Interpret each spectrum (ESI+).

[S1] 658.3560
658.3561 : 12 "precursor"; 544.2742 : 13 "C27H38N5O7+ loss of C5H10N2O"; 504.2781 : 19; 435.7522 : 11; 435.2509 : 21; 407.2274 : 13; 387.2262 : 20; 386.7253 : 40; 372.7278 : 9; 368.2026 : 14;
338.7007 : 16; 338.1993 : 38; 330.1843 : 12 "C23H24NO+"; 324.2024 : 13; 310.1754 : 16; 280.1364 : 17; 279.1329 : 100 "C14H19N2O4+"; 213.1225 : 10 "C10H17N2O3+"; 195.1123 : 12 "C10H15N2O2+"; 169.0968 : 11 "C8H13N2O2+";
155.0813 : 13 "C7H11N2O2+"; 70.0658 : 10 "C4H8N+"
-> Best ion formula, uncertain: C32H48N7O8+. Confidence 0.67. Eluted at 202 s.

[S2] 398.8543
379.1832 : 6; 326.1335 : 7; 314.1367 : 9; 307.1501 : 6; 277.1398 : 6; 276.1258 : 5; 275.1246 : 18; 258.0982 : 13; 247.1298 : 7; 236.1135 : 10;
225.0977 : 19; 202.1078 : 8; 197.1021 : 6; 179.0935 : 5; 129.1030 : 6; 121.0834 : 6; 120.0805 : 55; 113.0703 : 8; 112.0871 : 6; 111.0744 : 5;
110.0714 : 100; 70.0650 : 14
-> Small ions: 129.1030 C6H13N2O+, 120.0805 C8H10N+, 70.0650 C4H8N+. Possible markers: 120.0805 (phenylalanine immonium). Eluted at 202 s.

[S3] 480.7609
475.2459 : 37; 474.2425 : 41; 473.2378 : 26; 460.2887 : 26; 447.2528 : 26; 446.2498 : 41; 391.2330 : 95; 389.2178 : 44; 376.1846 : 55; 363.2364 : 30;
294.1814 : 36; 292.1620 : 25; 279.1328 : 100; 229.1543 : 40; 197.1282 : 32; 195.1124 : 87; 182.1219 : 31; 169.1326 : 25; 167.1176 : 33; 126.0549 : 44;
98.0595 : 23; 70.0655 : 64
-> Small ions: 70.0655 C4H8N+. Possible markers: 70.0655 (proline immonium). Eluted at 202 s.

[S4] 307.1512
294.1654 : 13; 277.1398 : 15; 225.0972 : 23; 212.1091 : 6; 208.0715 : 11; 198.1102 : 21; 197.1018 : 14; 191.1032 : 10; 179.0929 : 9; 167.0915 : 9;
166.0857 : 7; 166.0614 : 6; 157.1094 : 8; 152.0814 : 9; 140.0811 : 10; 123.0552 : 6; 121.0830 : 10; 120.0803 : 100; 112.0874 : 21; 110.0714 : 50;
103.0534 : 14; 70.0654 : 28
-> Precursor loses CH2O to 277.1398. Small ions: 120.0803 C8H10N+, 70.0654 C4H8N+. Possible markers: 120.0803 (phenylalanine immonium), 70.0654 (proline immonium). Eluted at 203 s.

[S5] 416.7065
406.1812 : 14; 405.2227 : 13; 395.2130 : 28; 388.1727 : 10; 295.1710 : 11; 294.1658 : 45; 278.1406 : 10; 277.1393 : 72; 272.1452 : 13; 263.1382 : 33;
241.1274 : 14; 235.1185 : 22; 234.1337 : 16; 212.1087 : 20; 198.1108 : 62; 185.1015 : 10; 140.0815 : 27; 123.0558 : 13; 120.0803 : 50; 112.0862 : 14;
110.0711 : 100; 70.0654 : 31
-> Small ions: 120.0803 C8H10N+, 70.0654 C4H8N+. Possible markers: 120.0803 (phenylalanine immonium), 70.0654 (proline immonium). Eluted at 204 s.

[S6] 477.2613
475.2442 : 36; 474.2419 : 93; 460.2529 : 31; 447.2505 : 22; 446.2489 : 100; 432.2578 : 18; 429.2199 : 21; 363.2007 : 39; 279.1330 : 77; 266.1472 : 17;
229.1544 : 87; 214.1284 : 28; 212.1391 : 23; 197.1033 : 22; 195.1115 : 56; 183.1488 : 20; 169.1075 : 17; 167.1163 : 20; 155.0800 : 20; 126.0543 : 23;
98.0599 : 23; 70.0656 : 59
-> Small ions: 70.0656 C4H8N+. Possible markers: 70.0656 (proline immonium). Eluted at 205 s.

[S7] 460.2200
433.2030 : 35; 415.1924 : 12; 304.1593 : 41 "C20H20N2O+•"; 287.1335 : 10; 269.1230 : 12; 263.1396 : 15; 245.0755 : 13 "C10H12N3NaO3+•"; 231.1114 : 49; 225.0998 : 13 "C12H14N2NaO+"; 217.0816 : 24 "C9H12N3NaO2+•";
186.0898 : 14 "C10H13NNaO+"; 175.1178 : 59; 158.0918 : 20 "C6H12N3O2+"; 136.0760 : 20 "C8H10NO+"; 129.1019 : 18 "C6H13N2O+"; 120.0808 : 100 "C8H10N+"; 116.0707 : 27 "C5H10NO2+"; 110.0715 : 17 "C5H8N3+"; 102.0558 : 12 "C4H8NO2+"; 86.0966 : 53 "C5H12N+";
84.0454 : 13 "C4H6NO+"; 70.0657 : 18 "C4H8N+"
-> [M+Na]+ of C25H31N3O4; a weak lead is Dicoumaroyl Spermidine, O=C(C=Cc1ccc(O)cc1)NCCCCNCCCNC(=O)C=Cc1ccc(O)cc1 or something close to it. Another ion of the same compound would help confirm this. Confidence 0.50. Eluted at 205 s.

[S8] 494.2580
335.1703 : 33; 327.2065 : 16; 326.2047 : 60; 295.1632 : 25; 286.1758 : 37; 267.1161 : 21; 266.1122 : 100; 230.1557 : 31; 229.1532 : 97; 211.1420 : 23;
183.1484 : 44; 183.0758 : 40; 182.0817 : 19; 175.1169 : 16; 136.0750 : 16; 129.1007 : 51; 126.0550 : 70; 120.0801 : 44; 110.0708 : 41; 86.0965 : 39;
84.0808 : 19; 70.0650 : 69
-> Small ions: 86.0965 C5H12N+, 84.0808 C5H10N+, 70.0650 C4H8N+. Possible markers: 86.0965 (leucine or isoleucine immonium), 84.0808 (lysine or pipecolate immonium), 70.0650 (proline immonium). Eluted at 205 s.

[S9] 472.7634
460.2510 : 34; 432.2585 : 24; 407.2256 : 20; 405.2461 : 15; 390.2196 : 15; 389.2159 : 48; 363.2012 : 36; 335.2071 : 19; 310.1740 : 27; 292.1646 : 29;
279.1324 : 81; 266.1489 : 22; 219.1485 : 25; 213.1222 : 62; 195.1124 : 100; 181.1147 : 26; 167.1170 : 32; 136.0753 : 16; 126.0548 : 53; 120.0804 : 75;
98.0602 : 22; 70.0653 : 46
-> Small ions: 120.0804 C8H10N+, 70.0653 C4H8N+. Possible markers: 120.0804 (phenylalanine immonium), 70.0653 (proline immonium). Eluted at 206 s.

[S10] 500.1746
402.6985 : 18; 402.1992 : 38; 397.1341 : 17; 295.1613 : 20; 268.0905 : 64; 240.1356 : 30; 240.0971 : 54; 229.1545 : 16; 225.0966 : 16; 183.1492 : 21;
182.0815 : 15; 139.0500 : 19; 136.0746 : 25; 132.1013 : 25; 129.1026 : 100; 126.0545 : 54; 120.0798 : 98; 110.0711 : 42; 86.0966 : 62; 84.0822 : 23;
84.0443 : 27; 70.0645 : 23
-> Precursor loses H3PO4 to 402.1992. Small ions: 86.0966 C5H12N+, 84.0443 C4H6NO+, 70.0645 C4H8N+. Possible markers: 86.0966 (leucine or isoleucine immonium), 84.0443 (glutamate or glutamine fragment), 70.0645 (proline immonium). Eluted at 206 s.

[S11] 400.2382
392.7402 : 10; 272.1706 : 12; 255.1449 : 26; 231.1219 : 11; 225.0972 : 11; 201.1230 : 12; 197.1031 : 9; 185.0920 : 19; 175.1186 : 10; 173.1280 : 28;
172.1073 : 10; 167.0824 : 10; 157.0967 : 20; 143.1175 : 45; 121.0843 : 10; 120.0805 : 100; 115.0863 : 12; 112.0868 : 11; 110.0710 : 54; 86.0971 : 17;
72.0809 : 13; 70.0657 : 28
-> Small ions: 120.0805 C8H10N+, 115.0863 C5H11N2O+, 86.0971 C5H12N+, 72.0809 C4H10N+, 70.0657 C4H8N+. Possible markers: 120.0805 (phenylalanine immonium), 86.0971 (leucine or isoleucine immonium), 70.0657 (proline immonium). Eluted at 208 s.

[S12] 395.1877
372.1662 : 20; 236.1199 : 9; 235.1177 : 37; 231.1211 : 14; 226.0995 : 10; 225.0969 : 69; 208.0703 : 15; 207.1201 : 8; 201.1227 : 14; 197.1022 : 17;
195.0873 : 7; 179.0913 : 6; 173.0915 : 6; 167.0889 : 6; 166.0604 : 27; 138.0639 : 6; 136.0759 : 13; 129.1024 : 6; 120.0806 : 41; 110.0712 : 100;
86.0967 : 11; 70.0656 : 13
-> Small ions: 120.0806 C8H10N+, 86.0967 C5H12N+, 70.0656 C4H8N+. Possible markers: 120.0806 (phenylalanine immonium). Eluted at 208 s.

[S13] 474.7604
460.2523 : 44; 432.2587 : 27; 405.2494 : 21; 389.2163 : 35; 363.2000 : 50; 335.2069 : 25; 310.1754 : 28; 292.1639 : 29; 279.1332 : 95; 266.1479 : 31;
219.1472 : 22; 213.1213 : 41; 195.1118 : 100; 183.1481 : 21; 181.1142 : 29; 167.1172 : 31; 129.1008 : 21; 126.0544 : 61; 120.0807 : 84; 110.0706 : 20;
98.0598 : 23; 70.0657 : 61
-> Small ions: 120.0807 C8H10N+, 70.0657 C4H8N+. Possible markers: 120.0807 (phenylalanine immonium), 70.0657 (proline immonium). Eluted at 208 s.

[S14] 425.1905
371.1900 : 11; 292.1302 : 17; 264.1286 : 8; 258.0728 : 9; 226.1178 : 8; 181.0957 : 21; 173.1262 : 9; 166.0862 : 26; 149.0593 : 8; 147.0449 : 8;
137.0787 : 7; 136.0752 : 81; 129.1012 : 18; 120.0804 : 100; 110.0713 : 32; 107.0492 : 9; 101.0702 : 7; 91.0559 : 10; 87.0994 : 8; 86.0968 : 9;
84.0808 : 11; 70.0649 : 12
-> Candidate ion formulas, none certain: C19H26N6NaO4+ (93% of fragment height). Small ions: 120.0804 C8H10N+, 101.0702 C4H9N2O+, 86.0968 C5H12N+, 84.0808 C5H10N+, 70.0649 C4H8N+. Possible markers: 120.0804 (phenylalanine immonium). Eluted at 209 s.

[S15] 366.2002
279.1682 : 1; 201.1220 : 3; 174.1306 : 8; 173.1276 : 100 "C8H17N2O2+ loss of C10H11NO3"; 166.0857 : 8 "C9H12NO2+"; 128.1066 : 11 "C7H14NO+"; 121.0838 : 2; 120.0804 : 21 "C8H10N+"; 110.0710 : 1; 87.0997 : 2;
87.0553 : 4 "C3H7N2O+"; 86.0965 : 30 "C5H12N+"
-> [M+H]+ of C18H27N3O5; a weak lead is Ser-Leu-Phe, CC(C)CC(NC(=O)C(N)CO)C(=O)NC(Cc1ccccc1)C(=O)O or something close to it. Likely class: Polypeptides. Confidence 0.53. Eluted at 209 s.
Ranked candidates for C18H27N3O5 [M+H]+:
  Ser-Leu-Phe, CC(C)CC(NC(=O)C(N)CO)C(=O)NC(Cc1ccccc1)C(=O)O, p=0.26
  Ser-Ile-Phe, CCC(C)C(NC(=O)C(N)CO)C(=O)NC(Cc1ccccc1)C(=O)O, p=0.07
  something else, p=0.67

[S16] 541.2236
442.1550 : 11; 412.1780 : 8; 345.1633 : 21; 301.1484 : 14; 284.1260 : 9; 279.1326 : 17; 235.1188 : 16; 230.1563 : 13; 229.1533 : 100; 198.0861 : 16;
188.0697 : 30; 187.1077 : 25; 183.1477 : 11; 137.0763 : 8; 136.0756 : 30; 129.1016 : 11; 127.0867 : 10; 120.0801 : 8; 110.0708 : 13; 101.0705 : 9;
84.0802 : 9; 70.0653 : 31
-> Candidate ion formulas, none certain: C20H32F3N6O8+ (100% of fragment height); C19H34FN6O11+ (100% of fragment height). Small ions: 101.0705 C4H9N2O+, 84.0802 C5H10N+, 70.0653 C4H8N+. Possible markers: 70.0653 (proline immonium). Eluted at 210 s.

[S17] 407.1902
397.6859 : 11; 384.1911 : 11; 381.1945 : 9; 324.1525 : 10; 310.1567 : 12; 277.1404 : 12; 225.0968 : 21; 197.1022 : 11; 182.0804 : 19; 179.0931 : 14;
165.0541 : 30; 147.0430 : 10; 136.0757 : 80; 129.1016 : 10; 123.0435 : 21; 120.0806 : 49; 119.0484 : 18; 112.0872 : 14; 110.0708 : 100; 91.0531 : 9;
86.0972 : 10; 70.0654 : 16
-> Small ions: 120.0806 C8H10N+, 86.0972 C5H12N+, 70.0654 C4H8N+. Possible markers: 120.0806 (phenylalanine immonium), 70.0654 (proline immonium). Eluted at 210 s.

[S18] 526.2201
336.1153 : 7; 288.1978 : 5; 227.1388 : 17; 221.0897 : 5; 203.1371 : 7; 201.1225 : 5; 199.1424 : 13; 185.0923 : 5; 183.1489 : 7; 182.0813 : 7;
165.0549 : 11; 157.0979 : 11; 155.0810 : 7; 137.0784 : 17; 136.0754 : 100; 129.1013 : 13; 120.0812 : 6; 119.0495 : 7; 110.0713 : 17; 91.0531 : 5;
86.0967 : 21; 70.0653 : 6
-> Small ions: 120.0812 C8H10N+, 86.0967 C5H12N+, 70.0653 C4H8N+. Possible markers: 86.0967 (leucine or isoleucine immonium). Eluted at 212 s.

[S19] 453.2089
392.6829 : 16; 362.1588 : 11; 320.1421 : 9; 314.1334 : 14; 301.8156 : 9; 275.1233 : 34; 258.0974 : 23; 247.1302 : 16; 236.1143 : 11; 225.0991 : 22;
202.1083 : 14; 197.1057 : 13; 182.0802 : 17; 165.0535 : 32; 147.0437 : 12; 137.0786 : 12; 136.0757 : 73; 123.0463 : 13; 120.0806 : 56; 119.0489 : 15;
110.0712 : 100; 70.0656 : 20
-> Small ions: 120.0806 C8H10N+, 70.0656 C4H8N+. Possible markers: 120.0806 (phenylalanine immonium), 70.0656 (proline immonium). Eluted at 213 s.

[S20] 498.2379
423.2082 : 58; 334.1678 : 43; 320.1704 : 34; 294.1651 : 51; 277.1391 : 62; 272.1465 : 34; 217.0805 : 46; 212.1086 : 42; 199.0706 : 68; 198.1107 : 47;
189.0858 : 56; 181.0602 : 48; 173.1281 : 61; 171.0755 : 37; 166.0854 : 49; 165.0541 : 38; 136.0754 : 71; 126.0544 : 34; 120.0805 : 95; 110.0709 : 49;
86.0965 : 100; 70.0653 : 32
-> Precursor loses C2H5NO2 to 423.2082. Small ions: 120.0805 C8H10N+, 86.0965 C5H12N+, 70.0653 C4H8N+. Possible markers: 120.0805 (phenylalanine immonium), 86.0965 (leucine or isoleucine immonium), 70.0653 (proline immonium). Eluted at 213 s.

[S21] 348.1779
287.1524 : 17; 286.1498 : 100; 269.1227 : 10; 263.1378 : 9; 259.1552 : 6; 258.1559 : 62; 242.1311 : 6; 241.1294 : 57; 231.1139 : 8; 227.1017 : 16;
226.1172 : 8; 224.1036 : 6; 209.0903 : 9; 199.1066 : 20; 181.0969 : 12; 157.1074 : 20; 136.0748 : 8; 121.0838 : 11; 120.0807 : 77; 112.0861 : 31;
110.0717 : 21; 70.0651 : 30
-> Small ions: 120.0807 C8H10N+, 70.0651 C4H8N+. Possible markers: 120.0807 (phenylalanine immonium), 70.0651 (proline immonium). Eluted at 214 s.

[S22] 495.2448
423.2084 : 46; 395.2148 : 29; 334.1674 : 28; 320.1706 : 19 "C14H26NO7+ loss of C9H9N3O"; 294.1670 : 47 "C11H24N3O6+"; 286.1424 : 19; 277.1407 : 67 "C11H21N2O6+"; 272.1454 : 23; 217.1324 : 22 "C13H17N2O+"; 212.1097 : 40;
199.0708 : 29 "C8H11N2O4+"; 198.1103 : 55 "C8H14N4O2+•"; 195.1114 : 21 "C10H15N2O2+"; 182.0808 : 23 "C9H12NO3+"; 173.1285 : 44 "C8H17N2O2+"; 165.0540 : 38 "C9H9O3+"; 136.0753 : 100 "C8H10NO+"; 120.0809 : 89 "C8H10N+"; 116.0709 : 25 "C5H10NO2+"; 110.0710 : 68 "C5H8N3+";
86.0965 : 39 "C5H12N+"; 70.0660 : 40 "C4H8N+"
-> C23H35N4O8+; most likely C23H34N4O8 as [M+H]+. No structure assigned. Likely class: Polypeptides. A better scan would help confirm this. Confidence 0.89. Eluted at 215 s.
Ranked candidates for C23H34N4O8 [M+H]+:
  CC(C)CC(NC(=O)C(CO)NC(=O)C(N)CCC(=O)O)C(=O)NC(Cc1ccccc1)C(=O)O (in silico), p=0.16
  something else, p=0.84

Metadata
Organism: Homo sapiens
MS platform: maXis
Run details: extract: methanol; material: saliva; treatment: before tooth brushing; time: time point 8
Study: SEED - Saliva Metabolomics
Repository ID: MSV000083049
